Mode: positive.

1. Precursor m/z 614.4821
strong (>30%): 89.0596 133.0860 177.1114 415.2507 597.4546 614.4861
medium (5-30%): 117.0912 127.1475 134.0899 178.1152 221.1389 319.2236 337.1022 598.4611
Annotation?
[M+NH4]+ of C31H64O10; a weak lead is CCCCCCCCCCCCCOCCOCCOCCOCCOCCOCCOCCOCCOCCO or something close to it. Class: Organooxygen compounds. It comes off at 444 s.
Candidates for C31H64O10 [M+NH4]+, with the chance of each: CCCCCCCCCCCCCOCCOCCOCCOCCOCCOCCOCCOCCOCCO (0.37); CC(C)CCCCCCCCCCOCCOCCOCCOCCOCCOCCOCCOCCOCCO (0.06); CCCCCCCCCCC(C)COCCOCCOCCOCCOCCOCCOCCOCCOCCO (0.04); something else (0.53)
Peak assignments: 89.0596: C4H9O2+; 117.0912: C6H13O2+; 127.1475: C9H19+; 133.0860: C6H13O3+; 177.1114: C8H17O4+; 221.1389: C10H21O5+; 415.2507: C18H39O10+; 597.4546: C31H65O10+ (loss of NH3)

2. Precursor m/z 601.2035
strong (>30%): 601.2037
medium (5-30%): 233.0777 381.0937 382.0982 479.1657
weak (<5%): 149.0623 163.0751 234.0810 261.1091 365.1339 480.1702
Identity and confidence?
Ion formula probably C32H34NaO10+. A better scan would help confirm this. It comes off at 450 s.
Peak assignments: 163.0751: C10H11O2+; 233.0777: C11H14NaO4+; 261.1091: C13H18NaO4+; 365.1339: C20H22NaO5+; 381.0937: C19H18NaO7+; 479.1657: C25H28NaO8+; 601.2037: precursor

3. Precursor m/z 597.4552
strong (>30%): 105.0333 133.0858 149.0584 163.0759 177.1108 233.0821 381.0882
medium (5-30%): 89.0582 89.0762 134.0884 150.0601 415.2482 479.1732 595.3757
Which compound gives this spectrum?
Ion formula probably C31H65O10+. A better scan would help confirm this. It comes off at 456 s.
Peak assignments: 105.0333: C7H5O+; 133.0858: C6H13O3+; 149.0584: C9H9O2+; 163.0759: C10H11O2+; 177.1108: C8H17O4+

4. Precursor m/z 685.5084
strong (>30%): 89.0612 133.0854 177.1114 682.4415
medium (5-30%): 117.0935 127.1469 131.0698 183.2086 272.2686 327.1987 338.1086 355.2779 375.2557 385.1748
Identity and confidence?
Ion formula probably C35H73O12+. Class: Organooxygen compounds. It comes off at 454 s.
Candidates for C35H72O12 [M+H]+, with the chance of each: CCCCCCCCCCCCCOCCOCCOCCOCCOCCOCCOCCOCCOCCOCCOCCO (0.14); CC(C)CCCCCCCCCCOCCOCCOCCOCCOCCOCCOCCOCCOCCOCCOCCO (0.06); something else (0.80)
Peak assignments: 127.1469: C9H19+; 131.0698: C6H11O3+; 133.0854: C6H13O3+; 177.1114: C8H17O4+; 327.1987: C14H31O8+

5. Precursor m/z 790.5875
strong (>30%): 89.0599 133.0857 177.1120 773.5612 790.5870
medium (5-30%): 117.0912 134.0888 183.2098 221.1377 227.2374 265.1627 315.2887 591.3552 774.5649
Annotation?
Ion formula probably C39H84NO14+. It comes off at 445 s.
Candidates for C39H80O14 [M+NH4]+, with the chance of each: CCCCCCCCCCCCCOCCOCCOCCOCCOCCOCCOCCOCCOCCOCCOCCOCCOCCO (0.22); CC(C)CCCCCCCCCCOCCOCCOCCOCCOCCOCCOCCOCCOCCOCCOCCOCCOCCO (0.04); something else (0.74)
Peak assignments: 89.0599: C4H9O2+; 117.0912: C6H13O2+; 133.0857: C6H13O3+; 177.1120: C8H17O4+; 183.2098: C13H27+; 221.1377: C10H21O5+; 227.2374: C15H31O+; 265.1627: C12H25O6+; 315.2887: C19H39O3+; 591.3552: C26H55O14+; 773.5612: C39H81O14+ (loss of NH3); 790.5870: precursor

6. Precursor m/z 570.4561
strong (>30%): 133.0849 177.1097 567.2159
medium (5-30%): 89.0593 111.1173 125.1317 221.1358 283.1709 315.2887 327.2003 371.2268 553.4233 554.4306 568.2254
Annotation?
Likely formula C29H60O9 ([M+NH4]+, ion C29H64NO9+). A better scan would help confirm this. It comes off at 444 s.
Candidates for C29H60O9 [M+NH4]+, with the chance of each: CCCCCCCCCCCCCOCCOCCOCCOCCOCCOCCOCCOCCO (0.11); something else (0.89)
Peak assignments: 89.0593: C4H9O2+; 111.1173: C8H15+; 125.1317: C9H17+; 133.0849: C6H13O3+; 327.2003: C14H31O8+; 371.2268: C16H35O9+

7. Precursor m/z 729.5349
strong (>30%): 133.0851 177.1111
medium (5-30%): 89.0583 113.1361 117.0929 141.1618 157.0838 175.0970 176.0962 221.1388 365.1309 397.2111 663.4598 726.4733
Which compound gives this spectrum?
Likely formula C37H76O13 ([M+H]+, ion C37H77O13+). It comes off at 452 s.

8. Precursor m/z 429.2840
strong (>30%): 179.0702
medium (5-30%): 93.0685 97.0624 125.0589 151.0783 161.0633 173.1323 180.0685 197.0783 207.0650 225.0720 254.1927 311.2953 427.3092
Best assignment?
Likely formula C23H40O7 ([M+H]+, ion C23H41O7+). A better scan would help confirm this. It comes off at 478 s.
Peak assignments: 125.0589: C7H9O2+; 173.1323: C13H17+; 179.0702: C10H11O3+; 207.0650: C11H11O4+

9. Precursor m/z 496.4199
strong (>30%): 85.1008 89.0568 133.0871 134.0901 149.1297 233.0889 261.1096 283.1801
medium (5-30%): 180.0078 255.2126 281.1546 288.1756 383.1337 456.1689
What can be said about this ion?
Ion formula probably C26H58NO7+. Much of the strong signal is not assigned to this ion. It comes off at 486 s.

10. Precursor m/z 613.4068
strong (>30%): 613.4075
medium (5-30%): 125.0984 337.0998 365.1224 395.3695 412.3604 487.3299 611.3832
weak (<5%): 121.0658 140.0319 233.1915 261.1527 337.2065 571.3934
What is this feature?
Ion formula probably C35H58NaO7+. A better scan would help confirm this. It comes off at 497 s.

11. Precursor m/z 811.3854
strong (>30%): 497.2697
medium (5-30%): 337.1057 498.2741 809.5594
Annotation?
Likely formula C42H60O14 ([M+Na]+, ion C42H60NaO14+). It comes off at 480 s.
Peak assignments: 337.1057: C20H17O5+; 497.2697: C24H42NaO9+

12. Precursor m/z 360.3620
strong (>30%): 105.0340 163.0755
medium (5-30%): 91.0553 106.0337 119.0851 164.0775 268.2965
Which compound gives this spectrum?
Ion formula C25H46N+; adduct and structure open. A better scan would help confirm this. Much of the strong signal is not assigned to this ion. It comes off at 483 s.

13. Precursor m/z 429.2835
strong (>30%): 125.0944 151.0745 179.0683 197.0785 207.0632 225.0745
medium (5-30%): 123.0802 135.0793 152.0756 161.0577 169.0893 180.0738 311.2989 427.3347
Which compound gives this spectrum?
Ion formula probably C23H41O7+. This ion alone may not settle the call. Much of the strong signal is not assigned to this ion. It comes off at 489 s.

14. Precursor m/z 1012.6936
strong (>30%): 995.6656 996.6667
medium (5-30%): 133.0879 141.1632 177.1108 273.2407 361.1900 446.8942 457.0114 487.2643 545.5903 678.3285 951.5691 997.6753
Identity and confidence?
Neutral losses: NH3 to 995.6656. Low-mass fragments fit 141.1632 C10H21+. It comes off at 497 s.

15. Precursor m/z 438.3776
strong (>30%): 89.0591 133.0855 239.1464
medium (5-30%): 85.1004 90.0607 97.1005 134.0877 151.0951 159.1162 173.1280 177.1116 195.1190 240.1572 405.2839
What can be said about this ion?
Likely formula C23H48O6 ([M+NH4]+, ion C23H52NO6+). A better scan would help confirm this. It comes off at 460 s.
Candidates for C23H48O6 [M+NH4]+, with the chance of each: 2-[2-[2-[2-(2-tridecoxyethoxy)ethoxy]ethoxy]ethoxy]ethanol, CCCCCCCCCCCCCOCCOCCOCCOCCOCCO (0.27); something else (0.73)
Peak assignments: 85.1004: C6H13+; 97.1005: C7H13+; 151.0951: C6H15O4+; 159.1162: C12H15+

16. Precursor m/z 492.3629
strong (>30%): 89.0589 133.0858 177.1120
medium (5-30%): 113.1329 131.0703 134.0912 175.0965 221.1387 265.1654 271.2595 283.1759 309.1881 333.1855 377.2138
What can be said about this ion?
Low-mass fragments fit 133.0858 C6H13O3+, 131.0703 C6H11O3+, 113.1329 C8H17+, 89.0589 C4H9O2+. It comes off at 442 s.

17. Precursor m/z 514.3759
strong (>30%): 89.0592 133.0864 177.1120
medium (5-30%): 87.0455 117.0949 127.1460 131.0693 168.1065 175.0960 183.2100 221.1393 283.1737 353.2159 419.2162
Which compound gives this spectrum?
Low-mass fragments fit 133.0864 C6H13O3+, 89.0592 C4H9O2+. It comes off at 443 s.

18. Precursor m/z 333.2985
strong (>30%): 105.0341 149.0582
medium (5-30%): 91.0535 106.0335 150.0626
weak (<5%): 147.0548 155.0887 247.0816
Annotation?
Ion formula probably C19H41O4+. A better scan would help confirm this. Much of the strong signal is not assigned to this ion. It comes off at 464 s.

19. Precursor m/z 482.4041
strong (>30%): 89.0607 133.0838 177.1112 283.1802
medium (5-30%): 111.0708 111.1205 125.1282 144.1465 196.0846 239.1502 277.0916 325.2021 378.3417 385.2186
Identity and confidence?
Ion formula C25H56NO7+; adduct and structure open. A better scan would help confirm this. Much of the strong signal is not assigned to this ion. It comes off at 446 s.

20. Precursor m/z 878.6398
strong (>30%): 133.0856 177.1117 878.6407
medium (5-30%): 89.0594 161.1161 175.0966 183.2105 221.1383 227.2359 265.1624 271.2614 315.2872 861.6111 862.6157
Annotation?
Likely formula C43H88O16 ([M+NH4]+, ion C43H92NO16+). It comes off at 445 s.
Candidates for C43H88O16 [M+NH4]+, with the chance of each: CCCCCCCCCCCCCOCCOCCOCCOCCOCCOCCOCCOCCOCCOCCOCCOCCOCCOCCOCCO (0.42); CC(C)CCCCCCCCCCOCCOCCOCCOCCOCCOCCOCCOCCOCCOCCOCCOCCOCCOCCOCCO (0.07); something else (0.51)
Peak assignments: 89.0594: C4H9O2+; 133.0856: C6H13O3+; 161.1161: C8H17O3+; 175.0966: C8H15O4+; 177.1117: C8H17O4+; 183.2105: C13H27+; 221.1383: C10H21O5+; 227.2359: C15H31O+; 265.1624: C12H25O6+; 271.2614: C17H35O2+; 315.2872: C19H39O3+; 861.6111: C43H89O16+ (loss of NH3); 878.6407: precursor

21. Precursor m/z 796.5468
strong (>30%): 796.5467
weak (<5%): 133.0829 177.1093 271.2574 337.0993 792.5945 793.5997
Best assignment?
Ion formula probably C44H79NO9P+. A better scan would help confirm this. It comes off at 450 s.

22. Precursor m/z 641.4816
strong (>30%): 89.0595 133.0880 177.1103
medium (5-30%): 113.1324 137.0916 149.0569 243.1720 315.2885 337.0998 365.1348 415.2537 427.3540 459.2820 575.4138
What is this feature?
Ion formula probably C33H69O11+. A better scan would help confirm this. Much of the strong signal is not assigned to this ion. It comes off at 455 s.

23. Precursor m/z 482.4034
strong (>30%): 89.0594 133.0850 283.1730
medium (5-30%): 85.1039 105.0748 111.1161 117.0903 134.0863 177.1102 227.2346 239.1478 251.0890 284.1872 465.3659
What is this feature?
Likely formula C25H52O7 ([M+NH4]+, ion C25H56NO7+). Class: Organooxygen compounds. A better scan would help confirm this. It comes off at 451 s.
Candidates for C25H52O7 [M+NH4]+, with the chance of each: CCCCCCCCCCCCCOCCOCCOCCOCCOCCOCCO (0.16); CC(C)CCCCCCCCCCOCCOCCOCCOCCOCCOCCO (0.12); something else (0.72)
Peak assignments: 111.1161: C8H15+; 117.0903: C6H13O2+; 239.1478: C10H23O6+; 283.1730: C12H27O7+

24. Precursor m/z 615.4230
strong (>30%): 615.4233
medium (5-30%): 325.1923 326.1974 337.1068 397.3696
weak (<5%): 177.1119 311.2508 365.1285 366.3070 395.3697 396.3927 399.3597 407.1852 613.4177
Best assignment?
Ion formula probably C35H60NaO7+. A better scan would help confirm this. It comes off at 483 s.

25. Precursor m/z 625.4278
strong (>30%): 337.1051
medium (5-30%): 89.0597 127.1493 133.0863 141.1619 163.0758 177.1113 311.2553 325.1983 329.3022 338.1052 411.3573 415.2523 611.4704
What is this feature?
Ion formula probably C35H61O9+. A better scan would help confirm this. It comes off at 489 s.

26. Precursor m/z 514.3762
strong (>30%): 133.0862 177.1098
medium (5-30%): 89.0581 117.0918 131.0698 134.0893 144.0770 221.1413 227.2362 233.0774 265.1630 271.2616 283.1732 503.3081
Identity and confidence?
Low-mass fragments fit 133.0862 C6H13O3+. It comes off at 441 s.

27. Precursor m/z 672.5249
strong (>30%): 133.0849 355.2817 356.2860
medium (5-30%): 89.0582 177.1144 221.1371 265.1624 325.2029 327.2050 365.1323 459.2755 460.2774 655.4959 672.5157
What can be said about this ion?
Likely formula C34H70O11 ([M+NH4]+, ion C34H74NO11+). A better scan would help confirm this. It comes off at 470 s.
Candidates for C34H70O11 [M+NH4]+, with the chance of each: CCCCCCCCCCCCCCOCCOCCOCCOCCOCCOCCOCCOCCOCCOCCO (0.11); CCCCCCCCOCCOCCOCCOCCOCCOCCOCCOCCOCCOCCOCCCCCC (0.05); CCCCCCCOCCOCCOCCOCCOCCOCCOCCOCCOCCOCCOCCCCCCC (0.04); CCCCCCCCCCCCOCCOCCOCCOCCOCCOCCOCCOCCOCCOCCOCC (0.03); CCCCCCCCCCOCCOCCOCCOCCOCCOCCOCCOCCOCCOCCOCCCC (0.03); something else (0.74)
Peak assignments: 133.0849: C6H13O3+; 177.1144: C11H15NO+•; 221.1371: C10H21O5+; 265.1624: C12H25O6+; 355.2817: C21H39O4+; 655.4959: C34H71O11+ (loss of NH3); 672.5157: precursor

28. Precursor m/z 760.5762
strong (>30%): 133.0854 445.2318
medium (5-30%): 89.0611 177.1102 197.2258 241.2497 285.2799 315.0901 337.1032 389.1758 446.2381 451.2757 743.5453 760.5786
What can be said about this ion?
Ion formula probably C38H82NO13+. A better scan would help confirm this. It comes off at 475 s.

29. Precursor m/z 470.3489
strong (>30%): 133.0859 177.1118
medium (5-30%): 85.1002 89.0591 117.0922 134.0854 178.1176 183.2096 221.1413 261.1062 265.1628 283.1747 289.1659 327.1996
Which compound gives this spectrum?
Low-mass fragments fit 133.0859 C6H13O3+, 89.0591 C4H9O2+, 85.1002 C6H13+. It comes off at 444 s.

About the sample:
Organism or sample type: Homo sapiens
Instrument: maXis
Study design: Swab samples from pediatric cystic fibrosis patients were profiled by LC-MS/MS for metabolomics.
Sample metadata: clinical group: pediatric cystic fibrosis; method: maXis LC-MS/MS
Data set: Pediatric CF samples
